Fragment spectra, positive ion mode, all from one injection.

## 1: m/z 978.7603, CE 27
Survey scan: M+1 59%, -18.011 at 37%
* '81.0693': 35 <C6H9+>
* '95.0851': 55 <C7H11+>
* '107.0847': 31 <C8H11+>
* '109.1004': 36 <C8H13+>
* '113.0953': 26 <C7H13O+>
* '121.1003': 39 <C9H13+>
* '165.1260': 30 <C11H17O+>
* '277.2141': 100 <C18H29O2+>
* '293.2089': 38 <C18H29O3+>
* '295.2248': 43 <C18H31O3+>
Assignment: C57H104NO11+; most likely C57H100O11 as [M+NH4]+. No structure assigned. Likely class: Glycerolipids. RT = 10.0 min

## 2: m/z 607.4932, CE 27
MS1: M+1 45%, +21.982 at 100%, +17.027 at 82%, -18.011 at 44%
* '95.0850': 9 <C7H11+>
* '121.1005': 9 <C9H13+>
* '135.1160': 13 <C10H15+>
* '151.1107': 14 <C10H15O+>
* '161.1314': 9 <C12H17+>
* '179.1418': 47 <C12H19O+>
* '277.2141': 100 <C18H29O2+>
* '313.2714': 63 <C19H37O3+>
* '351.2504': 24 <C21H35O4+>
* '589.4785': 78 <C37H65O5+>
Assignment: Ion formula probably C37H67O6+. RT = 10.2 min

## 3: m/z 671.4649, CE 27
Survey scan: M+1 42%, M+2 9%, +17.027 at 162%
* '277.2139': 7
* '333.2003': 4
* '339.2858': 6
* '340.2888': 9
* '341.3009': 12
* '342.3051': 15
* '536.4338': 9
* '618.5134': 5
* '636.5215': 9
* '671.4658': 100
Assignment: Not annotated. RT = 10.2 min

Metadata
Source: Helicoverpa armigera
MS platform: Thermo Fusion Tribrid Orbitrap
Sample: method: positive mode; medium: artificial diet; treatment: artificial diet (control); time: early response (0.5-6 h); material: whole larvae; sample source: Early
Project: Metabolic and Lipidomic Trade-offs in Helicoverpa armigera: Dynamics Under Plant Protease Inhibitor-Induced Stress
